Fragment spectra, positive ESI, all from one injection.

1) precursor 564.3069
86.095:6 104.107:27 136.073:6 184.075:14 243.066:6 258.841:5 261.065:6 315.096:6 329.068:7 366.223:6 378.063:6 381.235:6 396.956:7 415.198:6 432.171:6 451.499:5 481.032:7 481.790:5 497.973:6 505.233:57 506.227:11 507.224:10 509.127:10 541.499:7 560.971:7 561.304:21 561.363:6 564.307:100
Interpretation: Tentatively the lipid LPC 20:5 (C28H48NO7P, [M+Na]+). (p = 0.60). Retention time: 230 s.
Peak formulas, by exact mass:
564.307 = C28H48NNaO7P+ precursor
506.227 = C24H38NNaO7P+ loss of C4H10
505.233 = C25H39NaO7P+ loss of C3H9N
415.198 = C22H33NaO4P+ loss of C6H15NO3
261.065 = C12H15NaO3P+
243.066 = C14H11O4+
184.075 = C12H10NO+
136.073 = C6H11NNaO+
104.107 = C5H14NO+
86.095 = C5H12N+

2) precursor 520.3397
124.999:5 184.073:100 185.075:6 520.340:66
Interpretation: Likely the lipid LPC 18:2 (C26H50NO7P, [M+H]+). (p = 0.84). Retention time: 240 s.
Peak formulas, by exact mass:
520.340 = C26H51NO7P+ precursor
184.073 = C5H15NO4P+
124.999 = C2H6O4P+

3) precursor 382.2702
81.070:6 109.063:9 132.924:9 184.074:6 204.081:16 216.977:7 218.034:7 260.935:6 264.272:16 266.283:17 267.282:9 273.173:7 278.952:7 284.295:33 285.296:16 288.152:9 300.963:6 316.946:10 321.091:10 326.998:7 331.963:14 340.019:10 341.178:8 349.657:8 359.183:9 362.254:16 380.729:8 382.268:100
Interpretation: Tentatively the lipid SPBP 18:0;O2 (C18H40NO5P, [M+H]+). Retention time: 229 s.

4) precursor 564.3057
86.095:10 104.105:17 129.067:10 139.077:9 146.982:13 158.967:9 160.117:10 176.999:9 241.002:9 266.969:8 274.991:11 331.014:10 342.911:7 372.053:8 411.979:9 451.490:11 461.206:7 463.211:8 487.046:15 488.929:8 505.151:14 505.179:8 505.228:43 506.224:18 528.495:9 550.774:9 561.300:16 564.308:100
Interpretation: Tentatively the lipid LPC 20:5 (C28H48NO7P, [M+Na]+). Retention time: 231 s.

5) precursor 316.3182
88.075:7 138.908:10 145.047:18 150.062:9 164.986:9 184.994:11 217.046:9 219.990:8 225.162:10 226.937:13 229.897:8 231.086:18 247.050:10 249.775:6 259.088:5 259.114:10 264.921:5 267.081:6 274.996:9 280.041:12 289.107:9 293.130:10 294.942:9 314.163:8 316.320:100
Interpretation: Ion formula probably C19H42NO2+. A better scan would help confirm this. Retention time: 231 s.

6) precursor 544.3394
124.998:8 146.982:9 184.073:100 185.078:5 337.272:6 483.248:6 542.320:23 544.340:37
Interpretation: C28H51NO7P+; most likely C28H50NO7P as [M+H]+. No structure assigned. Likely class: Glycerophospholipids. (p = 0.93). Retention time: 243 s.
Peak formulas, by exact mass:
544.340 = C28H51NO7P+ precursor
337.272 = C21H37O3+
184.073 = C5H15NO4P+
124.998 = C2H6O4P+

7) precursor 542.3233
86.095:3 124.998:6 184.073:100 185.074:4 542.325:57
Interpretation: The ion is C28H49NO7P+. Likely class: Glycerophospholipids. A better scan would help confirm this. (p = 0.97). Retention time: 222 s.
Peak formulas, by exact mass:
542.325 = C28H49NO7P+ precursor
184.073 = C5H15NO4P+

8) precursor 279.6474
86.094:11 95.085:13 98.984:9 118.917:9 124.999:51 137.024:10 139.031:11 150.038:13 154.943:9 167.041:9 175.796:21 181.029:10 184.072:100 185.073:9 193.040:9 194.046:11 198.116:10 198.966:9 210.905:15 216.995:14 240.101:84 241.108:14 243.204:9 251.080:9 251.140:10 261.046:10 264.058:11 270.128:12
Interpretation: No formula scored well. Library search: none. Retention time: 243 s.

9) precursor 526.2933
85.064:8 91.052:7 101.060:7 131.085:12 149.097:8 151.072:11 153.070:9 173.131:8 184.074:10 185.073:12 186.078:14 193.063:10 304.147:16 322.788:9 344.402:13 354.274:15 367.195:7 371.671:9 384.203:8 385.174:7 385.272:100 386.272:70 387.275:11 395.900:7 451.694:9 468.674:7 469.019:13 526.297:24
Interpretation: Ion formula probably C27H45NO7P+. Likely class: Glycerophospholipids. (p = 0.60). Retention time: 244 s.
Peak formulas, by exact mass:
526.297 = C27H45NO7P+ precursor
385.272 = C25H37O3+ loss of C2H8NO4P
385.174 = C19H30O6P+ loss of C8H15NO
173.131 = C13H17+
153.070 = C12H9+
131.085 = C10H11+
101.060 = C5H9O2+
85.064 = C5H9O+

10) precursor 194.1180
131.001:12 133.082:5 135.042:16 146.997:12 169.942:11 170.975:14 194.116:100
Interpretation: Ion formula probably C11H16NO2+. Retention time: 243 s.

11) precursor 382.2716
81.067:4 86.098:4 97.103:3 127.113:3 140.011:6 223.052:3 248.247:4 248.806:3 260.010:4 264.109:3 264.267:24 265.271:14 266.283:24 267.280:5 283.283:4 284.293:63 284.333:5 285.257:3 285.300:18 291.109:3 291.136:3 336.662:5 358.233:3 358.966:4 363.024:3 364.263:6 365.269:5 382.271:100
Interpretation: Likely the lipid SPBP 18:0;O2 (C18H40NO5P, [M+H]+). (p = 0.80). Retention time: 227 s.
Peak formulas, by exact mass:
382.271 = C18H41NO5P+ precursor
364.263 = C18H39NO4P+ loss of H2O
284.293 = C18H38NO+ loss of H3PO4
140.011 = C2H7NO4P+

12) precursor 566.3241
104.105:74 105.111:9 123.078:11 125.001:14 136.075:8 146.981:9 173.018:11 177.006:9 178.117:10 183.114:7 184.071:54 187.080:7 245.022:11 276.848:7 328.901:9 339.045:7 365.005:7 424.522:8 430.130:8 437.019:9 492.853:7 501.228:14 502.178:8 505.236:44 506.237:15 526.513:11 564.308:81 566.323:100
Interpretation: Ion formula probably C28H50NNaO7P+. This ion alone may not settle the call. Retention time: 235 s.

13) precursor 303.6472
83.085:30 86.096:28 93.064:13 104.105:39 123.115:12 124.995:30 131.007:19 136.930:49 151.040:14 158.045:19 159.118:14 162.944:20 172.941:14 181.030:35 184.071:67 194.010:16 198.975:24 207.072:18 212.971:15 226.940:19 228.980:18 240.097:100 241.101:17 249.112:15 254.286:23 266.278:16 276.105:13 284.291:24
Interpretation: Fragments with one fitting formula: 86.096 C5H12N+, 83.085 C6H11+. No formula scored well. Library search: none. Retention time: 245 s.

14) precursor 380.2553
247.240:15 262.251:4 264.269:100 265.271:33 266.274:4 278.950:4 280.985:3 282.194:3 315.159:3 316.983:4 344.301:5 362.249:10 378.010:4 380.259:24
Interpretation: The ion is C18H39NO5P+. Much of the strong signal is not assigned to this ion. Retention time: 220 s.

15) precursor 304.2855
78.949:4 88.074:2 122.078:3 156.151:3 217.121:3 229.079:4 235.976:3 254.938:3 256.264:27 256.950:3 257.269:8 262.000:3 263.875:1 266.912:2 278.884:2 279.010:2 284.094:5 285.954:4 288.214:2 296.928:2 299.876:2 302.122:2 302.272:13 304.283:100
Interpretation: Ion formula probably C17H38NO3+. A better scan would help confirm this. Retention time: 205 s.

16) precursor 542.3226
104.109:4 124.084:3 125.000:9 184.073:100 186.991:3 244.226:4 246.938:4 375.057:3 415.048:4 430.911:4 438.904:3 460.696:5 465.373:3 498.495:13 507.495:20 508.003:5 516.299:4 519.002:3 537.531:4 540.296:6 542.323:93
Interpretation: Likely the lipid LPC 20:5 (C28H48NO7P, [M+H]+). (p = 0.75). Retention time: 224 s.
Peak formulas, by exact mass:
542.323 = C28H49NO7P+ precursor
184.073 = C5H15NO4P+
125.000 = C2H6O4P+

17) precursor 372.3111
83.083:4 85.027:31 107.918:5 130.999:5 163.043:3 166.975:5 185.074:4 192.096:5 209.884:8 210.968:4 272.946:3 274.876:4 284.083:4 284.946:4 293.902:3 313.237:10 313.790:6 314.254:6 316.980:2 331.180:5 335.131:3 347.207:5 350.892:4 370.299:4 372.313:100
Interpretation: Ion formula probably C21H42NO4+. Retention time: 238 s.

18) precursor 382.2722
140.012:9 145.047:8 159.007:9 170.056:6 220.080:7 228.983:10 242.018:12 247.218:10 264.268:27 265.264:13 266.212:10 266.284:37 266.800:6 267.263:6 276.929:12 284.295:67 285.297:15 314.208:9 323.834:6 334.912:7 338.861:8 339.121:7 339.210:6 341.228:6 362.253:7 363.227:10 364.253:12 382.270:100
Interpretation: Tentatively the lipid SPBP 18:0;O2 (C18H40NO5P, [M+H]+). Retention time: 228 s.

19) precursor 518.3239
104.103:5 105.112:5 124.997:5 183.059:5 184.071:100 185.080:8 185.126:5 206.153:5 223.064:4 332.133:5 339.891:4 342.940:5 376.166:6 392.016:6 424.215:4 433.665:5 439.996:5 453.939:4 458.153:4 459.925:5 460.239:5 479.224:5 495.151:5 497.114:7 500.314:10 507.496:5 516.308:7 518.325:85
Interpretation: The ion is C26H49NO7P+. Retention time: 225 s.

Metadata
Organism: Mus musculus
Instrument: maXis
Study design: Untargeted metabolomics of mouse tissues (feces, cecum, small and fetal intestine, placenta, brain) in a murine model of autism. Dams were given Streptococcus or saline, and PIC or saline control treatments, and offspring and maternal samples were profiled.
Title: CalTech murine model autism study
